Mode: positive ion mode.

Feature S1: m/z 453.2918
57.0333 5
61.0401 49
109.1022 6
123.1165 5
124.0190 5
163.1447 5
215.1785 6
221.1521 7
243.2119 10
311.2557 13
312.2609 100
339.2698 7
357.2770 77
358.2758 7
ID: Small ions: 123.1165 C9H15+, 57.0333 C3H5O+.

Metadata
Sample origin: Homo sapiens
Mass spectrometer: 6545 Q-TOF LC/MS
Data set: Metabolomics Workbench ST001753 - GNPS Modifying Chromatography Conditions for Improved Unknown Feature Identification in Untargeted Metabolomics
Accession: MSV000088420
